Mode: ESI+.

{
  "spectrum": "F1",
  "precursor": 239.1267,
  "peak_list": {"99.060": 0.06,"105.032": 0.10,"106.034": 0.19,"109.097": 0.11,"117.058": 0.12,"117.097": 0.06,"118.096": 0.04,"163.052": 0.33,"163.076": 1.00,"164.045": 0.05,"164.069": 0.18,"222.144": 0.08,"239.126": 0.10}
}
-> Ion formula C13H19O4+; adduct and structure open. A better scan would help confirm this. RT = 58 s

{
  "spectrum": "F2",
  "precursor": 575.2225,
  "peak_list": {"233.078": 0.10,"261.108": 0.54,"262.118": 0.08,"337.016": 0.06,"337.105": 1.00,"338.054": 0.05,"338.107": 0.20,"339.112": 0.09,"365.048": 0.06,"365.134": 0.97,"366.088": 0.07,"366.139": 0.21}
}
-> Assigned ions: 365.134 C20H22NaO5+, 261.108 C13H18NaO4+, 233.078 C11H14NaO4+. Likely formula C31H36O9 ([M+Na]+, ion C31H36NaO9+). RT = 54 s

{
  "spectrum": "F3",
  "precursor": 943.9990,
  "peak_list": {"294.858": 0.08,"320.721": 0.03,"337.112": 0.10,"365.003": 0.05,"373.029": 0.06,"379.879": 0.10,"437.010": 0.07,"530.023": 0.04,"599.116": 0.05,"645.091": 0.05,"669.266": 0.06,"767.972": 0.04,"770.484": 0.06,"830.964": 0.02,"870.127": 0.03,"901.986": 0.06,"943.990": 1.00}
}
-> Neutral losses: C2H2O to 901.986, C6H8O6 to 767.972. RT = 59 s

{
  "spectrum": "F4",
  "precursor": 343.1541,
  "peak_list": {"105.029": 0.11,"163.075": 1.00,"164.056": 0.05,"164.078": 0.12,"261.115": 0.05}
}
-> Likely Di(propylene glycol) dibenzoate, CC(COCC(C)OC(=O)c1ccccc1)OC(=O)c1ccccc1 (C20H22O5, [M+H]+). A better scan would help confirm this. RT = 52 s.
Possible structures for C20H22O5 [M+H]+ (probability): Di(propylene glycol) dibenzoate, CC(COCC(C)OC(=O)c1ccccc1)OC(=O)c1ccccc1 (0.76) | 2-(2-benzoyloxypropoxy)propyl benzoate, CC(COC(=O)c1ccccc1)OCC(C)OC(=O)c1ccccc1 (0.04) | not listed (0.20)

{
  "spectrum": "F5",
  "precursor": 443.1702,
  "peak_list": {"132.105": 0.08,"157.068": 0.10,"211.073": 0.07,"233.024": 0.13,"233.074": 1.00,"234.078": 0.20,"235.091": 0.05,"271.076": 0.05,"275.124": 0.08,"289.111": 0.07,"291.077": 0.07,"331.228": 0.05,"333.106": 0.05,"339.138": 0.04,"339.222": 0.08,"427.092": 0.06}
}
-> Best ion formula, uncertain: C22H28NaO8+. A better scan would help confirm this. Some main peaks are unassigned, so the spectrum may be mixed. RT = 62 s

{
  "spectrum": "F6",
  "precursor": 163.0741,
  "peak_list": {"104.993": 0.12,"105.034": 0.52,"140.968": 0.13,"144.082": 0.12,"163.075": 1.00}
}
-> Best ion formula, uncertain: C10H11O2+. May be an in-source fragment. RT = 55 s

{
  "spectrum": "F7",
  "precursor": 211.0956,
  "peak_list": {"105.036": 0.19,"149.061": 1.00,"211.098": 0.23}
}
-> Likely 2-(2-Hydroxyethoxy)ethyl benzoate, O=C(OCCOCCO)c1ccccc1 (C11H14O4, [M+H]+). A better scan would help confirm this. RT = 50 s.
Possible structures for C11H14O4 [M+H]+ (probability): 2-(2-Hydroxyethoxy)ethyl benzoate, O=C(OCCOCCO)c1ccccc1 (0.77) | not listed (0.23)

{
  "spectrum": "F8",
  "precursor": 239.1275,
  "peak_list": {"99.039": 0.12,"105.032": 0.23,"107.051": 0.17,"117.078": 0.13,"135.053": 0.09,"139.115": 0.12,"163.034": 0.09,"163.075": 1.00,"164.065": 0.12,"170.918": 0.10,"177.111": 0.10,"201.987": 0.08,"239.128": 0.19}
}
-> Likely formula C13H18O4 ([M+H]+, ion C13H19O4+). A better scan would help confirm this. RT = 56 s.
Possible structures for C13H18O4 [M+H]+ (probability): 1-(2-hydroxypropoxy)propan-2-yl benzoate, CC(O)COCC(C)OC(=O)c1ccccc1 (0.30) | 3-(3-hydroxypropoxy)propyl benzoate, O=C(OCCCOCCCO)c1ccccc1 (0.11) | 2-(2-hydroxypropoxy)propyl benzoate, CC(O)COC(C)COC(=O)c1ccccc1 (0.05) | 1-(1-hydroxypropan-2-yloxy)propan-2-yl benzoate, CC(CO)OCC(C)OC(=O)c1ccccc1 (0.05) | 2-(1-hydroxypropan-2-yloxy)propyl benzoate, CC(CO)OC(C)COC(=O)c1ccccc1 (0.03) | not listed (0.46)

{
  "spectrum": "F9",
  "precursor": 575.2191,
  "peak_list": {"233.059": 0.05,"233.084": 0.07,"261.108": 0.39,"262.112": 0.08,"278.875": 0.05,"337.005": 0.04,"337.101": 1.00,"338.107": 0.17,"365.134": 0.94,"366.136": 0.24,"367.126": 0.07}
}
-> Likely formula C31H36O9 ([M+Na]+, ion C31H36NaO9+). RT = 57 s

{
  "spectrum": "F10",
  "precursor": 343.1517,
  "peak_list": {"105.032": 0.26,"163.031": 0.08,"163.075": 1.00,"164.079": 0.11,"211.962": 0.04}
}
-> Likely Di(propylene glycol) dibenzoate, CC(COCC(C)OC(=O)c1ccccc1)OC(=O)c1ccccc1 (C20H22O5, [M+H]+). A better scan would help confirm this. RT = 50 s.
Possible structures for C20H22O5 [M+H]+ (probability): Di(propylene glycol) dibenzoate, CC(COCC(C)OC(=O)c1ccccc1)OC(=O)c1ccccc1 (0.76) | not listed (0.24)

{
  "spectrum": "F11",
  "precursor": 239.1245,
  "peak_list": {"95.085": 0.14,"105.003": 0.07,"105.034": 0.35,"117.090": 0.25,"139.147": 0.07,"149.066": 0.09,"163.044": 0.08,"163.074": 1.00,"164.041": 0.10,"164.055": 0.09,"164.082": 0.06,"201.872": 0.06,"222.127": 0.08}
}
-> Likely formula C13H18O4 ([M+H]+, ion C13H19O4+). RT = 55 s.
Possible structures for C13H18O4 [M+H]+ (probability): 1-(2-hydroxypropoxy)propan-2-yl benzoate, CC(O)COCC(C)OC(=O)c1ccccc1 (0.36) | 1-(1-hydroxypropan-2-yloxy)propan-2-yl benzoate, CC(CO)OCC(C)OC(=O)c1ccccc1 (0.07) | not listed (0.57)

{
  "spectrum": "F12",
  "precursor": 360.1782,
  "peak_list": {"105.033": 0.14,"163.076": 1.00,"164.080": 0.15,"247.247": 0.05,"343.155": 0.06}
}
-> Tentatively Di(propylene glycol) dibenzoate, CC(COCC(C)OC(=O)c1ccccc1)OC(=O)c1ccccc1 or a related isomer (C20H22O5, [M+NH4]+). A better scan would help confirm this. RT = 59 s.
Possible structures for C20H22O5 [M+NH4]+ (probability): Di(propylene glycol) dibenzoate, CC(COCC(C)OC(=O)c1ccccc1)OC(=O)c1ccccc1 (0.26) | 2-(2-benzoyloxypropoxy)propyl benzoate, CC(COC(=O)c1ccccc1)OCC(C)OC(=O)c1ccccc1 (0.09) | 2-(1-benzoyloxypropan-2-yloxy)propyl benzoate, CC(COC(=O)c1ccccc1)OC(C)COC(=O)c1ccccc1 (0.08) | 3-(3-benzoyloxypropoxy)propyl benzoate, O=C(OCCCOCCCOC(=O)c1ccccc1)c1ccccc1 (0.06) | not listed (0.51)

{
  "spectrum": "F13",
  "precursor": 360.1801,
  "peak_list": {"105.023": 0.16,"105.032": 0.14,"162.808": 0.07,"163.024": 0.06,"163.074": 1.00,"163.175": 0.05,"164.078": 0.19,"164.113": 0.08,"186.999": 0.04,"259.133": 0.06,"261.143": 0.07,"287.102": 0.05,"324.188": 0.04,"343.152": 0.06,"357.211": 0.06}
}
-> Ion formula C20H26NO5+; adduct and structure open. A better scan would help confirm this. Some main peaks are unassigned, so the spectrum may be mixed. RT = 55 s

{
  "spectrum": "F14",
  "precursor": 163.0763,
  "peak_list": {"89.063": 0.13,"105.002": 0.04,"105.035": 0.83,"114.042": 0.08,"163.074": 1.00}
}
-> Best ion formula, uncertain: C10H11O2+. RT = 50 s.
Possible structures for C10H10O2 [M+H]+ (probability): Allyl benzoate, C=CCOC(=O)c1ccccc1 (0.32) | not listed (0.68)

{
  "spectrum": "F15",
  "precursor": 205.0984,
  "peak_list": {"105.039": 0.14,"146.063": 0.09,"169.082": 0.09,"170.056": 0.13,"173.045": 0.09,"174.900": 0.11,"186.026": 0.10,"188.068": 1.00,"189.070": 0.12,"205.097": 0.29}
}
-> Ion formula C11H13N2O2+; adduct and structure open. A better scan would help confirm this. RT = 72 s

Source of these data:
Species: Homo sapiens
Instrument: maXis
Extract: 80% methanol
Treatment: decomposition of donor body outdoors
Method: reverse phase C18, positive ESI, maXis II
Clinical group: deceased
Material: skin swab
Project: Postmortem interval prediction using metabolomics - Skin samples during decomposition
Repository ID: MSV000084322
